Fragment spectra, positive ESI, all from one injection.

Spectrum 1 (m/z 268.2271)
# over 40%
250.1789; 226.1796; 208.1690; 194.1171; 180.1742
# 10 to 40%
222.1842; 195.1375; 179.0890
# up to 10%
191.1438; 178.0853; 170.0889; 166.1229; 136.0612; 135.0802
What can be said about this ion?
Best ion formula, uncertain: C16H30NO2+. Estimated probability 0.82. Retention 6.6 min.
Annotated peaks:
- 135.0802 = C9H11O+
- 166.1229 = C10H16NO+
- 180.1742 = C12H22N+
- 191.1438 = C13H19O+
- 195.1375 = C12H19O2+
- 208.1690 = C13H22NO+
- 222.1842 = C14H24NO+
- 226.1796 = C13H24NO2+

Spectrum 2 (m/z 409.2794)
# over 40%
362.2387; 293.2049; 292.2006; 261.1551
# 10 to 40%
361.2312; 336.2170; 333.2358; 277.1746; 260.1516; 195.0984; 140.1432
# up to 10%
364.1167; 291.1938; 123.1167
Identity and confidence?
Low-mass fragments fit 140.1432 C9H18N+, 123.1167 C9H15+. No confident formula. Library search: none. Retention 6.7 min.

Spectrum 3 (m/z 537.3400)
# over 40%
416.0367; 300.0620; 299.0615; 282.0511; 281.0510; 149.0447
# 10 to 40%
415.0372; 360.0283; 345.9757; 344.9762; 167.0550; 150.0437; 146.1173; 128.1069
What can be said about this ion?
No confident formula. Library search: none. Retention 6.7 min.

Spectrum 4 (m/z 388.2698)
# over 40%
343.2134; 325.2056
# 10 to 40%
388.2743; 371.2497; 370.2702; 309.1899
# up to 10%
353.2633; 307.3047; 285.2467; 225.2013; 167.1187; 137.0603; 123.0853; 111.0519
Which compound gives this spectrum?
Losses from the precursor: C2H7N to 343.2134. Low-mass fragments fit 137.0603 C8H9O2+. No confident formula. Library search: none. Retention 6.8 min.

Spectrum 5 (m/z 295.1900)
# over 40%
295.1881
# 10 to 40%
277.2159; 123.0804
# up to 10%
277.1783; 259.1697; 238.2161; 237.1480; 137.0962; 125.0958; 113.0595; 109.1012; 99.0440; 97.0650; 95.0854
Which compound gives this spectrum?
Ion formula C17H27O4+; adduct and structure open. Estimated probability 0.98. Retention 6.8 min.
Annotated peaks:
- 95.0854 = C7H11+
- 97.0650 = C6H9O+
- 99.0440 = C5H7O2+
- 109.1012 = C8H13+
- 113.0595 = C6H9O2+
- 123.0804 = C8H11O+
- 125.0958 = C8H13O+
- 137.0962 = C9H13O+
- 237.1480 = C14H21O3+
- 259.1697 = C17H23O2+
- 277.1783 = C17H25O3+
- 295.1881 = C17H27O4+ (precursor)

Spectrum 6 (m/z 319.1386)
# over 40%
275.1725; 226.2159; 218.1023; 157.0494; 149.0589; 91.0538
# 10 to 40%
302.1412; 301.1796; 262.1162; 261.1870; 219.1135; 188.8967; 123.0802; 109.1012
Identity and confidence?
Likely Acetyltriethyl citrate, CCOC(=O)CC(CC(=O)OCC)(OC(C)=O)C(=O)OCC (C14H22O8, [M+H]+). Retention 6.9 min.

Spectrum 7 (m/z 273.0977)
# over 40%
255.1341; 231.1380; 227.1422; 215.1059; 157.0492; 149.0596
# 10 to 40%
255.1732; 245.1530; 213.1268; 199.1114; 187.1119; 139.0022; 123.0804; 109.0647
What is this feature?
No confident formula. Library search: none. Retention 6.9 min.

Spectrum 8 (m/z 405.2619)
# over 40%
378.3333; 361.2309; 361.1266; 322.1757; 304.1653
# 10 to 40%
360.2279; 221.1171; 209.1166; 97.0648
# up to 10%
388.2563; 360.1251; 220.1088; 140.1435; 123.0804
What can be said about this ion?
Low-mass fragments fit 140.1435 C9H18N+. No confident formula. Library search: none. Retention 6.9 min.

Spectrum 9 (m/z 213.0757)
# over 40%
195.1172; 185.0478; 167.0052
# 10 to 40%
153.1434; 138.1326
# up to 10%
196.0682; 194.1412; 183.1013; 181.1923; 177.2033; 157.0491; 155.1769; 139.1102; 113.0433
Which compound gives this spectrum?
Best ion formula, uncertain: C10H13O5+. This scan alone may not settle the call. Some main peaks are unassigned, so the spectrum may be mixed. Retention 7.0 min.

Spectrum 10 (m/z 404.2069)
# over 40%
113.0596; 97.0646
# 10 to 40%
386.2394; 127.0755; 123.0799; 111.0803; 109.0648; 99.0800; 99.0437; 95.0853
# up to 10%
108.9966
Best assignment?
Best ion formula, uncertain: C22H30NO6+. This scan alone may not settle the call. Estimated probability 0.69. Retention 7.0 min.
Annotated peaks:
- 95.0853 = C7H11+
- 97.0646 = C6H9O+
- 99.0437 = C5H7O2+
- 99.0800 = C6H11O+
- 109.0648 = C7H9O+
- 111.0803 = C7H11O+
- 113.0596 = C6H9O2+
- 123.0799 = C8H11O+
- 127.0755 = C7H11O2+

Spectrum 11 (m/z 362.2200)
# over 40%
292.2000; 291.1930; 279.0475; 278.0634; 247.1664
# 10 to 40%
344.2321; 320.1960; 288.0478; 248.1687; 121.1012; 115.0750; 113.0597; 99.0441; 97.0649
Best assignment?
Low-mass fragments fit 121.1012 C9H13+, 99.0441 C5H7O2+, 97.0649 C6H9O+. No confident formula. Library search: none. Retention 7.0 min.

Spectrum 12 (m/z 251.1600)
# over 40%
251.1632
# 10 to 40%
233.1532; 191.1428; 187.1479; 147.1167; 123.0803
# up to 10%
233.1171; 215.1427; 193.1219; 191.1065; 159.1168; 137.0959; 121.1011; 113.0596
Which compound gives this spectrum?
No confident formula. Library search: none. Retention 7.1 min.

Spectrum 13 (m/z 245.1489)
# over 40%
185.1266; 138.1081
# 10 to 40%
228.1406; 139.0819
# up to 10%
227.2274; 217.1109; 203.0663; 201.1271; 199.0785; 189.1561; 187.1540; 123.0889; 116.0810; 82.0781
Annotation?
Best ion formula, uncertain: C11H21N2O4+. This scan alone may not settle the call. Some main peaks are unassigned, so the spectrum may be mixed. Retention 7.1 min.

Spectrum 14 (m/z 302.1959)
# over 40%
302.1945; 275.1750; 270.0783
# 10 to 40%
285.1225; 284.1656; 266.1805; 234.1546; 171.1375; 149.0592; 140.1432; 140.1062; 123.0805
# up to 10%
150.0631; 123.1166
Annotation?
Losses from the precursor: C6H10O5 to 140.1432. Low-mass fragments fit 140.1432 C9H18N+, 123.1166 C9H15+, 123.0805 C8H11O+. No confident formula. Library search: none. Retention 7.1 min.

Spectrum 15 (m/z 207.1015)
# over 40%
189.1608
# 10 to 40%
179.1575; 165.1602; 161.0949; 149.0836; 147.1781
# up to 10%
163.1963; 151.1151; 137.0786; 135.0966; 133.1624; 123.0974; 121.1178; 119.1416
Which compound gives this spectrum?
Ion formula C12H15O3+; adduct and structure open. This scan alone may not settle the call. Some main peaks are unassigned, so the spectrum may be mixed. Retention 7.1 min.

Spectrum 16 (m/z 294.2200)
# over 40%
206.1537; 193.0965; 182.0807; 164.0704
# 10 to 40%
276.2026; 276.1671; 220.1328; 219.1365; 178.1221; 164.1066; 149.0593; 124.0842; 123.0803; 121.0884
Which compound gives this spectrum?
No confident formula. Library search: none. Retention 7.2 min.

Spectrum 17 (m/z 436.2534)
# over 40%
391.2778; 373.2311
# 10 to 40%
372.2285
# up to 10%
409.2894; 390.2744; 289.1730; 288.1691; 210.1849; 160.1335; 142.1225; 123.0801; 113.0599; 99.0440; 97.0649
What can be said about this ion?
Best ion formula, uncertain: C20H38NO9+. The call may need more than this one scan. Retention 7.2 min.

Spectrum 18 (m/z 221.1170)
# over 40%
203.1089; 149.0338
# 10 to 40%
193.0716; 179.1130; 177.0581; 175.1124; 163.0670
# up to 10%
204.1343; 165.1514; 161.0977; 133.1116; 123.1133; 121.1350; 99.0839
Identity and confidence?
Best ion formula, uncertain: C13H17O3+. Some main peaks are unassigned, so the spectrum may be mixed. Retention 7.2 min.

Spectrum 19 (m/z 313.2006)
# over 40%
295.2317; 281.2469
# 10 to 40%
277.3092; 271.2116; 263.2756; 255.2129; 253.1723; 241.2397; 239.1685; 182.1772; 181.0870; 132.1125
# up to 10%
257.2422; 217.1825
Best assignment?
Best ion formula, uncertain: C17H29O5+. This scan alone may not settle the call. Some main peaks are unassigned, so the spectrum may be mixed. Retention 7.3 min.

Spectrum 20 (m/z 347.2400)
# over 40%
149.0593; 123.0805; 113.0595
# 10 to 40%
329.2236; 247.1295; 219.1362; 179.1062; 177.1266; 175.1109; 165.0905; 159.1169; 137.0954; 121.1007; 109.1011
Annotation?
Low-mass fragments fit 159.1169 C12H15+, 121.1007 C9H13+, 109.1011 C8H13+. No confident formula. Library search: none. Retention 7.3 min.

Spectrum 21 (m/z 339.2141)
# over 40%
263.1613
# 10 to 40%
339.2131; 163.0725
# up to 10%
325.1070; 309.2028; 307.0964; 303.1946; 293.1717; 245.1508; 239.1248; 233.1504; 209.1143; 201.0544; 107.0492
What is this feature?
Tentative formulas, best first: C17H32NaO5+ (score 0.09, explains 82%). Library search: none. Retention 7.3 min.

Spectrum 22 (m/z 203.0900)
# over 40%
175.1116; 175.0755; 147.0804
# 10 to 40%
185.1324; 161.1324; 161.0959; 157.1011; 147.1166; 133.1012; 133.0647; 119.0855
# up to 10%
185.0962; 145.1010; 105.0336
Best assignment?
Low-mass fragments fit 157.1011 C12H13+, 145.1010 C11H13+, 133.1012 C10H13+, 119.0855 C9H11+. No confident formula. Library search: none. Retention 7.3 min.

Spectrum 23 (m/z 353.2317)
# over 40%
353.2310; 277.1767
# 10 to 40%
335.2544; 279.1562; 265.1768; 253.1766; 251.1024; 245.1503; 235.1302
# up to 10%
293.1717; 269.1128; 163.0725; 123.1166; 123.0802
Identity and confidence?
Best ion formula, uncertain: C20H33O5+. The call may need more than this one scan. Some main peaks are unassigned, so the spectrum may be mixed. Retention 7.5 min.

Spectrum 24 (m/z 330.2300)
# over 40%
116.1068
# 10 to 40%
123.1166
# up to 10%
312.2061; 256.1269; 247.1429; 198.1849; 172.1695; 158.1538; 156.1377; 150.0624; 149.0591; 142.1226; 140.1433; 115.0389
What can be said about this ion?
Low-mass fragments fit 123.1166 C9H15+. Tentative formulas, best first: C16H33N3O2P+ (score 0.56, explains 78%). Top candidate: [M+H]+ of C16H32N3O2P. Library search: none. Retention 7.5 min.

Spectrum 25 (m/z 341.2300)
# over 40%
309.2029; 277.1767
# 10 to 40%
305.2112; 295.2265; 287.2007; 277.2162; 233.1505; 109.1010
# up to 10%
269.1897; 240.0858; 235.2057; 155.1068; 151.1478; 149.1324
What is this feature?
Losses from the precursor: CH4O to 309.2029. Low-mass fragments fit 151.1478 C11H19+, 149.1324 C11H17+, 109.1010 C8H13+. No confident formula. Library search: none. Retention 7.5 min.

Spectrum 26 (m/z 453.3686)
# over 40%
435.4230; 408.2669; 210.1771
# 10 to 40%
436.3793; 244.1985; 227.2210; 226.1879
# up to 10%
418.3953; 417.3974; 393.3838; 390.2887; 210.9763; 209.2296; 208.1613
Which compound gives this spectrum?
Best ion formula, uncertain: C26H49N2O4+. This scan alone may not settle the call. Some main peaks are unassigned, so the spectrum may be mixed. Retention 7.5 min.

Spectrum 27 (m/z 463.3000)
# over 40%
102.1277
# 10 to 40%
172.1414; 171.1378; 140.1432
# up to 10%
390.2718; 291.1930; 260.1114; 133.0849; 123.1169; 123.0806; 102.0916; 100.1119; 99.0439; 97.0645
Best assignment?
Low-mass fragments fit 140.1432 C9H18N+, 123.1169 C9H15+, 102.1277 C6H16N+, 102.0916 C5H12NO+. Tentative formulas, best first: C22H43N2O8+ (score 0.23, explains 73%). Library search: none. Retention 7.6 min.

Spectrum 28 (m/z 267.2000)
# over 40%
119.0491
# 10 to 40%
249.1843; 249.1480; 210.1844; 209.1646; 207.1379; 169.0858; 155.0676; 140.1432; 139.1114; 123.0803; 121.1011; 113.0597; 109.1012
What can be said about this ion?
No confident formula. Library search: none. Retention 7.6 min.

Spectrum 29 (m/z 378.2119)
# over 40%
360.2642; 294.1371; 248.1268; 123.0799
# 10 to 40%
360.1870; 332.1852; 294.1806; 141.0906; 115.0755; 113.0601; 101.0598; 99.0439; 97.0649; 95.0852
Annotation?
Low-mass fragments fit 115.0755 C6H11O2+, 113.0601 C6H9O2+, 101.0598 C5H9O2+, 97.0649 C6H9O+, 95.0852 C7H11+. No confident formula. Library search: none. Retention 7.6 min.

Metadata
Sample origin: Homo sapiens
MS platform: LTQ Orbitrap Velos
Material: primary human airway epithelial cells
Time: 0 h
Treatment: icMERS-CoV infection
Method: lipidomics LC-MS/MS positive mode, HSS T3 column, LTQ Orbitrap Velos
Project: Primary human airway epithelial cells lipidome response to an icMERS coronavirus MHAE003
